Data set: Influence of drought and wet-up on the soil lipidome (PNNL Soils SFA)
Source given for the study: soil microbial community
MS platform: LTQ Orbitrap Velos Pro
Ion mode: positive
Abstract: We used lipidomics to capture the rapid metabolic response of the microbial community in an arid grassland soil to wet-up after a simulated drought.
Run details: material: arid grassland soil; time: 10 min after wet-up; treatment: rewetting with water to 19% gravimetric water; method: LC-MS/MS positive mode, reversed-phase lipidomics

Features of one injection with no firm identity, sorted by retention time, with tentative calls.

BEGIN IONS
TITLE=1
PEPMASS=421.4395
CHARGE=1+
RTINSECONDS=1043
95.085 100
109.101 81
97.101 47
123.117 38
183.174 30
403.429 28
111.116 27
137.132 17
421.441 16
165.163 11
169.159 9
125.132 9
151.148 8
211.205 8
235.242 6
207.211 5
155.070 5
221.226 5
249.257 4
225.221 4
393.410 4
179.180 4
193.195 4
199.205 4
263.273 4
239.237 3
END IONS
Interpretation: Likely formula C29H56O ([M+H]+, ion C29H57O+). (p = 0.80).
Ranked candidates for C29H56O [M+H]+: nonacos-10-en-2-one, CCCCCCCCCCCCCCCCCCC=CCCCCCCCC(C)=O, p=18%; something else, p=82%
Peaks: 95.085 = C7H11+; 97.101 = C7H13+; 109.101 = C8H13+; 111.116 = C8H15+; 123.117 = C9H15+; 125.132 = C9H17+; 137.132 = C10H17+; 151.148 = C11H19+; 165.163 = C12H21+; 169.159 = C11H21O+; 179.180 = C13H23+; 183.174 = C12H23O+; 207.211 = C15H27+; 211.205 = C14H27O+; 221.226 = C16H29+; 225.221 = C15H29O+; 235.242 = C17H31+; 249.257 = C18H33+; 393.410 = C27H53O+ (loss of C2H4); 403.429 = C29H55+ (loss of H2O); 421.441 = C29H57O+ (precursor)

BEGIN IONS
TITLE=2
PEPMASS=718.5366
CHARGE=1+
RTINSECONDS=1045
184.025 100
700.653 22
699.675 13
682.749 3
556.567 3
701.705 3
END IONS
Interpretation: Tentative composition C39H77NO8P+. This scan alone may not settle the call.

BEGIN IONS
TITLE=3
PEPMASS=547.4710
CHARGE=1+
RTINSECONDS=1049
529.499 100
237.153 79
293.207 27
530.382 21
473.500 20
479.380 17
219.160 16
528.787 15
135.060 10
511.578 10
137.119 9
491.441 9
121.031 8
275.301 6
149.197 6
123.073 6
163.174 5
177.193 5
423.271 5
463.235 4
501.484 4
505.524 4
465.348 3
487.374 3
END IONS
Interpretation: Tentative composition C35H63O4+. This scan alone may not settle the call. Some main peaks are unassigned, so the spectrum may be mixed.

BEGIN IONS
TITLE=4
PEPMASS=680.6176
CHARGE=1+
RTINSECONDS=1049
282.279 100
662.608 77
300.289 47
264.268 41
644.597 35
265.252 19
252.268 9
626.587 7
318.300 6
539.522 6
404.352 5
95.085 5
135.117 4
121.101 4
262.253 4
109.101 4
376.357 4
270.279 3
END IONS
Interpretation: Likely the lipid Cer 42:2;O4 (C42H81NO5, [M+H]+). (p = 0.78).
Peaks: 95.085 = C7H11+; 252.268 = C17H34N+; 264.268 = C18H34N+; 265.252 = C18H33O+; 282.279 = C18H36NO+; 300.289 = C18H38NO2+; 318.300 = C18H40NO3+; 626.587 = C42H76NO2+ (loss of 3 H2O); 644.597 = C42H78NO3+ (loss of 2 H2O); 662.608 = C42H80NO4+ (loss of H2O)

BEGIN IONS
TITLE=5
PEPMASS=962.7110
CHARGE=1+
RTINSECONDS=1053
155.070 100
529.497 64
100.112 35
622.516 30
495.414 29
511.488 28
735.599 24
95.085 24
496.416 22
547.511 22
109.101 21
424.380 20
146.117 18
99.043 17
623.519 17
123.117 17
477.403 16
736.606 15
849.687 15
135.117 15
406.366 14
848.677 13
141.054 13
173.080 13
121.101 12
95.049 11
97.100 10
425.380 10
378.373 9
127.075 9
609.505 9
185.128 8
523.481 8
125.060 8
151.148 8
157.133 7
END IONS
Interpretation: Small ions: 157.133 C8H17N2O+, 155.070 C8H11O3+, 151.148 C11H19+, 141.054 C7H9O3+, 135.117 C10H15+, 127.075 C7H11O2+, 125.060 C7H9O2+, 123.117 C9H15+, 121.101 C9H13+, 109.101 C8H13+, 100.112 C6H14N+, 97.100 C7H13+, 95.085 C7H11+, 95.049 C6H7O+.

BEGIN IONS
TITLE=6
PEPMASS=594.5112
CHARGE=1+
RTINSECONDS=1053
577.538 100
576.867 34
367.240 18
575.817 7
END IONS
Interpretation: Likely inorganic or metal-containing ion. (p = 0.80)

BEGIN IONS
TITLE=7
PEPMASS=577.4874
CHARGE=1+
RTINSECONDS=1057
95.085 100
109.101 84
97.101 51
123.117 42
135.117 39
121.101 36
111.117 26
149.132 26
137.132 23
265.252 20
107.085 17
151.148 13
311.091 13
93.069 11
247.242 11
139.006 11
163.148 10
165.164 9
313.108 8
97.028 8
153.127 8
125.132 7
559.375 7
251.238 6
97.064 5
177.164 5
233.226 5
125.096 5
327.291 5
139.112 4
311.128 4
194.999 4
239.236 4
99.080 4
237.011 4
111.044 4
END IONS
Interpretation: Small ions: 165.164 C12H21+, 163.148 C12H19+, 153.127 C10H17O+, 151.148 C11H19+, 149.132 C11H17+, 137.132 C10H17+, 135.117 C10H15+, 125.132 C9H17+, 123.117 C9H15+, 121.101 C9H13+, 111.117 C8H15+, 109.101 C8H13+, 107.085 C8H11+, 97.101 C7H13+, 97.064 C6H9O+, 95.085 C7H11+, 93.069 C7H9+. Ranked ion formulas (unconfirmed): C30H65N4O6+ 0.10.

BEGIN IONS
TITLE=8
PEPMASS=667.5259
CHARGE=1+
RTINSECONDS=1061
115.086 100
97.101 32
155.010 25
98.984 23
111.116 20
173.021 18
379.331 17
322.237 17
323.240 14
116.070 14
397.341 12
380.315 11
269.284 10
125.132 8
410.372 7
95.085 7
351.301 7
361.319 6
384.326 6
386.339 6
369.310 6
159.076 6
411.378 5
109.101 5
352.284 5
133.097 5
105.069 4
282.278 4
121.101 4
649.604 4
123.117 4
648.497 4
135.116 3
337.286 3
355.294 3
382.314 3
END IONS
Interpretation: Tentative composition C36H76O8P+.

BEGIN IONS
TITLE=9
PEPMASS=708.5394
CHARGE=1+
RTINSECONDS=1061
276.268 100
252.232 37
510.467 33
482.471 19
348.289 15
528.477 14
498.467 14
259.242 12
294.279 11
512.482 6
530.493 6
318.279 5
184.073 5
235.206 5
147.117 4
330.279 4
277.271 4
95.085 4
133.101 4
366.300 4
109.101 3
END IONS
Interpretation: A weak lead: HexCer 35:4;O2, C41H73NO8, [M+H]+. (p = 0.64).
Peaks: 95.085 = C7H11+; 133.101 = C10H13+; 147.117 = C11H15+; 235.206 = C16H27O+; 252.232 = C16H30NO+; 259.242 = C19H31+; 276.268 = C19H34N+; 294.279 = C19H36NO+; 318.279 = C21H36NO+; 330.279 = C22H36NO+; 348.289 = C22H38NO2+; 482.471 = C34H60N+; 498.467 = C34H60NO+; 510.467 = C35H60NO+; 512.482 = C35H62NO+; 528.477 = C35H62NO2+; 530.493 = C35H64NO2+

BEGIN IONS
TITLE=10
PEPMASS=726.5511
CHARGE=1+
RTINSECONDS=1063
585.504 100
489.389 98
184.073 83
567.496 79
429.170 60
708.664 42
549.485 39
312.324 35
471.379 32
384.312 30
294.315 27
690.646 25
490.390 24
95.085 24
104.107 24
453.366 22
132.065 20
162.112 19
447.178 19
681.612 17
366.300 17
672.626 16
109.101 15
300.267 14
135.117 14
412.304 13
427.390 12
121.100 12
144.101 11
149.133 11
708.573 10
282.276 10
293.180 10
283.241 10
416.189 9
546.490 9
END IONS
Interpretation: Small ions: 162.112 C7H16NO3+, 149.133 C11H17+, 135.117 C10H15+, 132.065 C5H10NO3+, 121.100 C9H13+, 109.101 C8H13+, 104.107 C5H14NO+, 95.085 C7H11+.

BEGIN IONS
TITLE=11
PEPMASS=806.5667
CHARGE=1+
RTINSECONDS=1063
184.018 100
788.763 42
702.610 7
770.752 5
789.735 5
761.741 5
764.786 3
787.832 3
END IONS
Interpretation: Tentative composition C46H81NO8P+. This scan alone may not settle the call.

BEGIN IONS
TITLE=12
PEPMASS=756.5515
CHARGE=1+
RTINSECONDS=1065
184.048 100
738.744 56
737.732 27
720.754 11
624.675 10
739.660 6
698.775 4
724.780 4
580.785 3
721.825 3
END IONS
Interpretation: Tentative composition C42H79NO8P+. This scan alone may not settle the call.

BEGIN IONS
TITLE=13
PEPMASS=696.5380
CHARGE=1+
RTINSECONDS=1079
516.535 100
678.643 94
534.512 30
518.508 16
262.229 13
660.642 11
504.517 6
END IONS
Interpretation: Likely inorganic or metal-containing ion. (p = 0.80)

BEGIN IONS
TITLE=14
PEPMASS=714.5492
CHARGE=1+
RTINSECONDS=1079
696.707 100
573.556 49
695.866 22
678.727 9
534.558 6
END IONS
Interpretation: Tentative composition C40H76NO9+. This scan alone may not settle the call. Some main peaks are unassigned, so the spectrum may be mixed.

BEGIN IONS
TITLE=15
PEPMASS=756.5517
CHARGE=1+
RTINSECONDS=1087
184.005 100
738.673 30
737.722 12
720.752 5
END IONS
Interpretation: Tentative composition C42H79NO8P+. This scan alone may not settle the call. Some main peaks are unassigned, so the spectrum may be mixed.

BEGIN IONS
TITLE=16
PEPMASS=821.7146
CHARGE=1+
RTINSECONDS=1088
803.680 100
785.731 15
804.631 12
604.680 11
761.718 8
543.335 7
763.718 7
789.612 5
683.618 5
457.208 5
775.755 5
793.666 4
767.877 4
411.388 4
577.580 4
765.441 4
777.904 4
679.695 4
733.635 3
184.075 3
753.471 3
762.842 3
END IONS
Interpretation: Tentative composition C58H93O2+. Another ion of the same compound would help confirm this. Some main peaks are unassigned, so the spectrum may be mixed.
